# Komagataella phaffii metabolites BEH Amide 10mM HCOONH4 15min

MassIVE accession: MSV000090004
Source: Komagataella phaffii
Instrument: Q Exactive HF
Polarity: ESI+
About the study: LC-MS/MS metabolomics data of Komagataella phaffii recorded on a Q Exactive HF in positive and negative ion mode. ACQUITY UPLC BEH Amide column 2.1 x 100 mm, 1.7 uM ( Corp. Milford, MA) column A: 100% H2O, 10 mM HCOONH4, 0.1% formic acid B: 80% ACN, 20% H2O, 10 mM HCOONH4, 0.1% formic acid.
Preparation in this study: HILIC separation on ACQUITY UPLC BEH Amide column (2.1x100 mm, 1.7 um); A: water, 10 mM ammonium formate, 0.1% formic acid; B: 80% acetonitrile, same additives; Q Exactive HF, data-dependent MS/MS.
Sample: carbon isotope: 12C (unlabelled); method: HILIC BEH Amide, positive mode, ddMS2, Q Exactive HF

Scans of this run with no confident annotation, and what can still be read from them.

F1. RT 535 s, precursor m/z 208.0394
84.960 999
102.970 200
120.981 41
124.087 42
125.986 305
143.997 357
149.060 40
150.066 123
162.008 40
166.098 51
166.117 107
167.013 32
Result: Likely calcium adduct ion: CaC7H10N3O2+. (p = 0.80)

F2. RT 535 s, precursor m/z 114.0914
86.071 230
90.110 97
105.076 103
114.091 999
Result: Ion formula probably C6H12NO+.

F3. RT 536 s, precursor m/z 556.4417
89.060 999 C4H9O2+
133.086 690 C6H13O3+
177.112 141 C8H17O4+
273.223 46
456.016 65
462.281 56
503.359 52
Result: [M+NH4]+ of C28H58O9; a weak lead is Octaethylene glycol monododecyl ether, CCCCCCCCCCCCOCCOCCOCCOCCOCCOCCOCCOCCO or something close to it. (p = 0.52).
Ranked candidates for C28H58O9 [M+NH4]+: Octaethylene glycol monododecyl ether, CCCCCCCCCCCCOCCOCCOCCOCCOCCOCCOCCOCCO: 0.41 | something else: 0.59

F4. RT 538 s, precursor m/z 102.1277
54.967 14
58.064 14
58.065 79 C3H8N+ loss of C3H8
59.061 248
60.045 19
60.064 28
72.081 43 C4H10N+ loss of C2H6
74.096 170 C4H12N+ loss of C2H4
102.128 999 C6H16N+ (precursor)
Result: Composition C6H16N+; not identified further. Likely class: Organonitrogen compounds. (p = 0.97)

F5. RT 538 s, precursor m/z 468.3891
89.060 999
133.086 716
133.977 57
146.143 56
161.807 68
177.112 92
208.002 62
227.196 58
283.175 73 C12H27O7+
303.222 159
326.773 61
Result: C24H54NO7+; most likely C24H50O7 as [M+NH4]+. No structure assigned. (p = 0.75).
Ranked candidates for C24H50O7 [M+NH4]+: Hexaethylene glycol monododecyl ether, CCCCCCCCCCCCOCCOCCOCCOCCOCCOCCO: 0.14 | CCCCCCCCCCC(C)OCCOCCOCCOCCOCCOCCO (in silico): 0.10 | CC(C)CC(C)CC(CC(C)C)OCCOCCOCCOCCOCCOCCO: 0.05 | something else: 0.71

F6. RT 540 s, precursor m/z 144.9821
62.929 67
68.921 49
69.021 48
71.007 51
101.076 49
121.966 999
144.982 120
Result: Likely inorganic or metal-containing ion. (p = 0.65)

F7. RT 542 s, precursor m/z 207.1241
83.060 70 C4H7N2+
124.087 120 C6H10N3+ loss of C4H5NO
148.087 141 C8H10N3+ loss of C2H5NO
165.114 999 C8H13N4+ loss of C2H2O
166.098 202 C8H12N3O+ loss of C2H3N
207.124 195 C10H15N4O+ (precursor)
Result: C10H15N4O+; most likely C10H14N4O as [M+H]+. No structure assigned. (p = 0.81)

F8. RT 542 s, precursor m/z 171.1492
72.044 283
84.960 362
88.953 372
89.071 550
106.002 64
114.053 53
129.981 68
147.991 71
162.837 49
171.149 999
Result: Ion formula probably C9H19N2O+.

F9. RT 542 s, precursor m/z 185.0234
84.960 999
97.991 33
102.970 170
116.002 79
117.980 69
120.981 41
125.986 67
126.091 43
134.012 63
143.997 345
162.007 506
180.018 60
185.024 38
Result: Likely calcium adduct ion: CaC5H9N2O3+. (p = 0.93)

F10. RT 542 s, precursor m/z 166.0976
87.044 49
120.081 33
124.087 999 C6H10N3+ loss of C2H2O
125.071 117 C6H9N2O+ loss of C2H3N
148.087 37
166.098 756 C8H12N3O+ (precursor)
Result: C8H12N3O+; most likely C8H11N3O as [M+H]+. No structure assigned. (p = 0.84)

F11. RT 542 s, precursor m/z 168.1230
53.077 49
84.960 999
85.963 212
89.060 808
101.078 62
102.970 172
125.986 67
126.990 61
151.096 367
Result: Composition C6H18NO4+; not identified further. Much of the strong signal is not assigned to this ion.

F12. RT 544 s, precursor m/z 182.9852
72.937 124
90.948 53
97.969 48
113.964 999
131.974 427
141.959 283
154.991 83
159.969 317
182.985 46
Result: Likely inorganic or metal-containing ion. (p = 0.80)

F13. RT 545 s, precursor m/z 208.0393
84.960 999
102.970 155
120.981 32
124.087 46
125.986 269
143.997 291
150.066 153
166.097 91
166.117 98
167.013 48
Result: Likely calcium adduct ion: CaC7H10N3O2+. (p = 0.80)

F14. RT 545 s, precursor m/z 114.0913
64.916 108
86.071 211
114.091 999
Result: Ion formula probably C6H12NO+. This scan alone may not settle the call.

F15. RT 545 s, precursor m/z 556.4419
71.106 45
81.958 44
89.060 999 C4H9O2+
133.086 685 C6H13O3+
161.986 43
177.112 150 C8H17O4+
179.167 49
179.176 46
258.875 64
303.217 57 C16H31O5+
326.322 50
415.893 64
Result: [M+NH4]+ of C28H58O9; a weak lead is Octaethylene glycol monododecyl ether, CCCCCCCCCCCCOCCOCCOCCOCCOCCOCCOCCOCCO or something close to it. (p = 0.52).
Ranked candidates for C28H58O9 [M+NH4]+: Octaethylene glycol monododecyl ether, CCCCCCCCCCCCOCCOCCOCCOCCOCCOCCOCCOCCO: 0.44 | something else: 0.56
